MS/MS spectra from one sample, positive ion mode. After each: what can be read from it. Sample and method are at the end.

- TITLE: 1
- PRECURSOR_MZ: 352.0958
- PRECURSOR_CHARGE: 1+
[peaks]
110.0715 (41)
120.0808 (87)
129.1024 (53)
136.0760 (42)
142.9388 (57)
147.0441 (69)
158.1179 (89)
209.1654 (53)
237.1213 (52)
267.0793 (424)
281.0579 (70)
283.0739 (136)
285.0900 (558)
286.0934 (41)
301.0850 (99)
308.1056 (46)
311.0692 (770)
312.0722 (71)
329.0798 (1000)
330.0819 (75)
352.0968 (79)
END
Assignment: Fragments with one fitting formula: 129.1024 C6H13N2O+. No confident formula. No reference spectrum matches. Retention time: 2.5 min.

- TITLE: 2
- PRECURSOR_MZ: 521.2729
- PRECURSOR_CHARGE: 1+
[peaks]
141.1023 (116) C7H13N2O+
183.1242 (195) C8H15N4O+
231.1131 (49) C13H15N2O2+
259.1080 (48) C14H15N2O3+
286.1189 (51) C15H16N3O3+
301.1662 (87) C16H21N4O2+
321.1811 (69) C17H25N2O4+
329.1611 (45) C17H21N4O3+
362.1826 (47) C17H24N5O4+
364.1983 (266) C17H26N5O4+
418.2341 (107) C22H32N3O5+
460.2559 (128) C23H34N5O5+ (CH3NO2 lost)
477.2826 (1000) C23H37N6O5+ (CO2 lost)
478.2856 (169)
521.2722 (209) C24H37N6O7+ precursor
END
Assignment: Tentative composition C24H37N6O7+. Estimated probability 0.60. Retention time: 2.5 min.

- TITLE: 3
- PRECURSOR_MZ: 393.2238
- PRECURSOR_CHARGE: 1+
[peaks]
114.0915 (81) C6H12NO+
116.0707 (59) C5H10NO2+
120.0809 (93)
128.1071 (1000) C7H14NO+
160.0971 (74) C7H14NO3+
166.0865 (51) C9H12NO2+
184.0970 (134) C9H14NO3+
212.0919 (134) C10H14NO4+
215.1393 (199) C10H19N2O3+
216.1428 (70)
227.1758 (91) C12H23N2O2+
231.1707 (267) C11H23N2O3+
273.1812 (941) C13H25N2O4+
274.1850 (96)
281.1137 (69)
309.1811 (404) C16H25N2O4+ (CH8O4 lost)
310.1849 (47)
311.0695 (69)
329.0799 (70)
339.1919 (60) C17H27N2O5+ (3 H2O lost)
357.2026 (84) C17H29N2O6+ (2 H2O lost)
375.1557 (121)
END
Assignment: Tentative composition C17H33N2O8+. Estimated probability 0.55. Retention time: 2.6 min.

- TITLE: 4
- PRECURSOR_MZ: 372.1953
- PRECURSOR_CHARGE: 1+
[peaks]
104.0530 (109) C4H10NS+
116.0530 (432) C5H10NS+
128.0708 (41) C6H10NO2+
132.0809 (43) C9H10N+
151.1232 (106) C9H15N2+
185.1109 (1000) C9H17N2S+
186.1145 (53)
201.1237 (197) C9H17N2O3+
201.1386 (175) C13H17N2+
213.1059 (332) C10H17N2OS+
229.1340 (86) C14H17N2O+
241.1008 (342) C11H17N2O2S+
241.1550 (241) C12H21N2O3+
257.1289 (91) C15H17N2O2+
275.1426 (544) C12H23N2O3S+ (C5H7NO lost)
276.1460 (43)
310.2130 (69) C16H28N3O3+ (CH2OS lost)
324.1923 (41) C16H26N3O4+ (CH4S lost)
372.1948 (205) C17H30N3O4S+ precursor
END
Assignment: Ion C17H30N3O4S+, likely [M+H]+ of C17H29N3O4S; structure open. This scan alone may not settle the call. Estimated probability 0.76. Retention time: 2.6 min.

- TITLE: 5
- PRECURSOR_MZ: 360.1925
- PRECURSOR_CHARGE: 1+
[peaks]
116.0707 (149) C5H10NO2+
120.0809 (54)
217.1339 (1000) C13H17N2O+
218.1373 (72)
245.1287 (348) C14H17N2O2+
263.1393 (122) C14H19N2O3+ (C5H7NO lost)
END
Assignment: [M+H]+ of C19H25N3O4; probably Pro-Phe-Pro, O=C(NC(Cc1ccccc1)C(=O)N1CCCC1C(=O)O)C1CCCN1 or a near isomer. Class: Polypeptides. Estimated probability 0.73. Retention time: 2.6 min.
Candidates for C19H25N3O4 [M+H]+, with the chance of each: Pro-Phe-Pro, O=C(NC(Cc1ccccc1)C(=O)N1CCCC1C(=O)O)C1CCCN1: 0.73; Phe-Pro-Pro, NC(Cc1ccccc1)C(=O)N1CCCC1C(=O)N1CCCC1C(=O)O: 0.08; none of these: 0.19

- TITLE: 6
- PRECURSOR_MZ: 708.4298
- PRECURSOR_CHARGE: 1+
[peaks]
116.0708 (57) C5H10NO2+
169.1338 (122) C9H17N2O+
197.1287 (274) C10H17N2O2+
199.1442 (67) C10H19N2O2+
213.1236 (822) C10H17N2O3+
214.1272 (55)
280.1660 (98) C14H22N3O3+
296.1974 (297) C15H26N3O3+
298.1765 (370)
300.1921 (51) C14H26N3O4+
312.1921 (66) C15H26N3O4+
367.2709 (48) C19H35N4O3+
369.2502 (174) C18H33N4O4+
379.2345 (146)
395.2660 (162) C20H35N4O4+
397.2452 (1000)
398.2484 (130)
468.3188 (258)
478.3031 (341)
479.3063 (59)
496.3137 (538) C24H42N5O6+
497.3168 (95)
END
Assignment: [M+H]+ of C34H57N7O9; probably CC(C)C(NC(=O)C(NC(=O)C1CCCN1C(=O)C(N)C(C)O)C(C)C)C(=O)NC(C(=O)N1CCCC1C(=O)N1CCCC1C(=O)O)C(C)C or a near isomer. Class: Polypeptides. Estimated probability 0.80. Retention time: 2.6 min.
Candidates for C34H57N7O9 [M+H]+, with the chance of each: CC(C)C(NC(=O)C(NC(=O)C1CCCN1C(=O)C(N)C(C)O)C(C)C)C(=O)NC(C(=O)N1CCCC1C(=O)N1CCCC1C(=O)O)C(C)C: 0.80; none of these: 0.20

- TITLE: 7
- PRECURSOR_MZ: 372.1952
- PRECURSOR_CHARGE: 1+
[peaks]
104.0529 (96) C4H10NS+
116.0530 (438) C5H10NS+
128.0707 (50) C6H10NO2+
132.0809 (74) C9H10N+
162.0916 (43) C10H12NO+
185.1109 (1000) C9H17N2S+
201.1238 (167) C9H17N2O3+
201.1386 (273) C13H17N2+
213.1058 (347) C10H17N2OS+
229.1340 (130) C14H17N2O+
241.1008 (366) C11H17N2O2S+
241.1549 (75) C12H21N2O3+
257.1288 (137) C15H17N2O2+
275.1425 (523) C12H23N2O3S+ (C5H7NO lost)
372.1952 (190) C17H30N3O4S+ precursor
END
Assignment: Ion C17H30N3O4S+, likely [M+H]+ of C17H29N3O4S; structure open. This scan alone may not settle the call. Estimated probability 0.72. Retention time: 2.7 min.

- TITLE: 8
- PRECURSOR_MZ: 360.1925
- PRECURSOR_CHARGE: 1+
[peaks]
116.0707 (165) C5H10NO2+
120.0809 (62)
197.1286 (45) C10H17N2O2+
200.0919 (57) C9H14NO4+
201.1025 (107) C12H13N2O+
215.1394 (45) C10H19N2O3+
217.1339 (1000) C13H17N2O+
218.1373 (68)
245.1288 (373) C14H17N2O2+
263.1393 (111) C14H19N2O3+ (C5H7NO lost)
360.1923 (81) C19H26N3O4+ precursor
END
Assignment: [M+H]+ of C19H25N3O4; probably Pro-Phe-Pro, O=C(NC(Cc1ccccc1)C(=O)N1CCCC1C(=O)O)C1CCCN1 or a near isomer. Class: Polypeptides. Estimated probability 0.72. Retention time: 2.7 min.
Candidates for C19H25N3O4 [M+H]+, with the chance of each: Pro-Phe-Pro, O=C(NC(Cc1ccccc1)C(=O)N1CCCC1C(=O)O)C1CCCN1: 0.72; Phe-Pro-Pro, NC(Cc1ccccc1)C(=O)N1CCCC1C(=O)N1CCCC1C(=O)O: 0.08; none of these: 0.20

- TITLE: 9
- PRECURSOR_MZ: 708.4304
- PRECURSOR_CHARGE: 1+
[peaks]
116.0708 (66) C5H10NO2+
169.1337 (140) C9H17N2O+
197.1286 (276) C10H17N2O2+
199.1443 (53) C10H19N2O2+
213.1236 (962) C10H17N2O3+
280.1656 (96) C14H22N3O3+
296.1972 (339) C15H26N3O3+
298.1764 (354) C14H24N3O4+
300.1925 (54)
312.1921 (99)
367.2710 (55) C19H35N4O3+
369.2502 (174) C18H33N4O4+
379.2346 (171) C19H31N4O4+
395.2662 (171) C20H35N4O4+
397.2450 (1000)
398.2480 (108)
451.2928 (66) C23H39N4O5+
468.3184 (245)
478.3030 (361)
479.3061 (72)
496.3134 (538) C24H42N5O6+
497.3178 (120)
END
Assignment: [M+H]+ of C34H57N7O9; probably CC(C)C(NC(=O)C(NC(=O)C1CCCN1C(=O)C(N)C(C)O)C(C)C)C(=O)NC(C(=O)N1CCCC1C(=O)N1CCCC1C(=O)O)C(C)C or a near isomer. Class: Polypeptides. Estimated probability 0.80. Retention time: 2.7 min.
Candidates for C34H57N7O9 [M+H]+, with the chance of each: CC(C)C(NC(=O)C(NC(=O)C1CCCN1C(=O)C(N)C(C)O)C(C)C)C(=O)NC(C(=O)N1CCCC1C(=O)N1CCCC1C(=O)O)C(C)C: 0.80; none of these: 0.20

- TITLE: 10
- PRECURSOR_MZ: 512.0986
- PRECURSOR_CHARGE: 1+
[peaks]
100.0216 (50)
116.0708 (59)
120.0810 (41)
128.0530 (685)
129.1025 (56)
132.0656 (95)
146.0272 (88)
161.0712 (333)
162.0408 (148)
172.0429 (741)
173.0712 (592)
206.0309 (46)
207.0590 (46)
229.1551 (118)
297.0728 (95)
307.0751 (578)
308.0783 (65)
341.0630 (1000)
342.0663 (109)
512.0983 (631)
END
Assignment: Fragments with one fitting formula: 162.0408 C6H4N5O+, 132.0656 C5H10NO3+, 129.1025 C6H13N2O+, 116.0708 C5H10NO2+. No confident formula. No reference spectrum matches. Retention time: 2.9 min.

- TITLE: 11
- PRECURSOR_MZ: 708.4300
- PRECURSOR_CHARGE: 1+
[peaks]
116.0707 (116) C5H10NO2+
169.1337 (148) C9H17N2O+
197.1286 (322) C10H17N2O2+
199.1077 (63) C9H15N2O3+
199.1442 (72) C10H19N2O2+
213.1236 (919) C10H17N2O3+
214.1269 (73)
280.1661 (96) C14H22N3O3+
296.1975 (293) C15H26N3O3+
298.1764 (318) C14H24N3O4+
312.1920 (116) C15H26N3O4+
367.2706 (85)
369.2496 (183)
379.2339 (134)
395.2653 (175)
397.2451 (1000)
398.2492 (113)
468.3187 (230)
469.3217 (60)
478.3032 (390)
496.3138 (562) C24H42N5O6+
497.3162 (111)
END
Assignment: [M+H]+ of C34H57N7O9; probably CC(C)C(NC(=O)C(NC(=O)C1CCCN1C(=O)C(N)C(C)O)C(C)C)C(=O)NC(C(=O)N1CCCC1C(=O)N1CCCC1C(=O)O)C(C)C or a near isomer. Class: Polypeptides. Estimated probability 0.79. Retention time: 2.9 min.
Candidates for C34H57N7O9 [M+H]+, with the chance of each: CC(C)C(NC(=O)C(NC(=O)C1CCCN1C(=O)C(N)C(C)O)C(C)C)C(=O)NC(C(=O)N1CCCC1C(=O)N1CCCC1C(=O)O)C(C)C: 0.79; none of these: 0.21

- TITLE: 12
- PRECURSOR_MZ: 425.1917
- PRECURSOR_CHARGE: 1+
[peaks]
116.0708 (1000) C5H10NO2+
120.0810 (332)
136.0759 (65) C8H10NO+
162.0916 (662) C10H12NO+
197.1288 (51) C10H17N2O2+
213.1236 (119) C10H17N2O3+
214.1272 (116)
229.1549 (74) C11H21N2O3+
231.1135 (49) C13H15N2O2+
242.1026 (64) C11H16NO5+
246.1130 (85) C14H16NO3+
249.1237 (93) C13H17N2O3+
263.1394 (977) C14H19N2O3+
264.1235 (116) C14H18NO4+
264.1432 (78)
305.1500 (660) C16H21N2O4+
306.1532 (54)
341.1501 (583) C19H21N2O4+ (CH8O4 lost)
342.1530 (72)
371.1605 (56) C20H23N2O5+ (3 H2O lost)
389.1713 (332) C20H25N2O6+ (2 H2O lost)
390.1747 (47)
END
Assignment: Ion C20H29N2O8+, likely [M+H]+ of C20H28N2O8; structure open. Estimated probability 0.75. Retention time: 2.9 min.

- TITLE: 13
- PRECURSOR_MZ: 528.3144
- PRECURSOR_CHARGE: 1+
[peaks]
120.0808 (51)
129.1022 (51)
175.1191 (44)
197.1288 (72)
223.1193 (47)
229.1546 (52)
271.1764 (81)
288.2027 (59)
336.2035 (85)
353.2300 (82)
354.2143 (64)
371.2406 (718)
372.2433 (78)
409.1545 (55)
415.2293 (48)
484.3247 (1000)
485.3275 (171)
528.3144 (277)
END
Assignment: Neutral losses: CO2 to 484.3247. Fragments with one fitting formula: 129.1022 C6H13N2O+. No confident formula. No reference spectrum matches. Retention time: 3.0 min.

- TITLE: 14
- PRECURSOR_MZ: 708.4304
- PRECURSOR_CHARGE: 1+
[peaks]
116.0707 (107) C5H10NO2+
169.1338 (134) C9H17N2O+
197.1285 (275) C10H17N2O2+
199.1078 (73) C9H15N2O3+
199.1441 (62) C10H19N2O2+
213.1236 (804) C10H17N2O3+
280.1657 (99) C14H22N3O3+
296.1972 (341) C15H26N3O3+
298.1765 (334)
312.1921 (63) C15H26N3O4+
352.2234 (51)
369.2503 (173) C18H33N4O4+
379.2345 (170)
395.2656 (171)
397.2450 (1000)
398.2482 (159)
451.2910 (52)
468.3185 (247)
478.3031 (338)
479.3056 (54)
496.3134 (453) C24H42N5O6+
497.3164 (79)
END
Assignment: [M+H]+ of C34H57N7O9; probably CC(C)C(NC(=O)C(NC(=O)C1CCCN1C(=O)C(N)C(C)O)C(C)C)C(=O)NC(C(=O)N1CCCC1C(=O)N1CCCC1C(=O)O)C(C)C or a near isomer. Class: Polypeptides. Estimated probability 0.80. Retention time: 3.0 min.
Candidates for C34H57N7O9 [M+H]+, with the chance of each: CC(C)C(NC(=O)C(NC(=O)C1CCCN1C(=O)C(N)C(C)O)C(C)C)C(=O)NC(C(=O)N1CCCC1C(=O)N1CCCC1C(=O)O)C(C)C: 0.80; none of these: 0.20

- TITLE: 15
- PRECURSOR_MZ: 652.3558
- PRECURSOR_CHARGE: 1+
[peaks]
116.0707 (546) C5H10NO2+
120.0809 (349)
133.0860 (1000) C6H13O3+
177.1123 (240) C8H17O4+
181.1337 (159) C10H17N2O+
193.0973 (360) C10H13N2O2+
209.1286 (421) C11H17N2O2+
211.1443 (219) C11H19N2O2+
223.1080 (213) C11H15N2O3+
233.1650 (156) C14H21N2O+
241.1185 (280) C11H17N2O4+
259.1291 (189) C11H19N2O5+
261.1600 (325) C15H21N2O2+
263.1393 (298) C14H19N2O3+
356.1972 (385) C20H26N3O3+
358.2131 (192) C20H28N3O3+
473.2760 (158)
490.3029 (217) C25H40N5O5+
568.3136 (288)
598.3242 (300) C31H44N5O7+ (3 H2O lost)
616.3346 (349) C31H46N5O8+ (2 H2O lost)
652.3550 (197) C31H50N5O10+ precursor
END
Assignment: Tentative composition C31H50N5O10+. Estimated probability 0.72. Retention time: 3.1 min.

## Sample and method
Species: Brevibacillus sp. BC25
MS platform: Q Exactive
Strain: Brevibacillus sp. BC25
Medium: R2A
Material: culture supernatant
Extract: methanol-water (1:1)
Method: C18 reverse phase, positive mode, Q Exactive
Data set: Populus trees 153 microbial isolates
Tags: Populus tree, Plant-microbiome
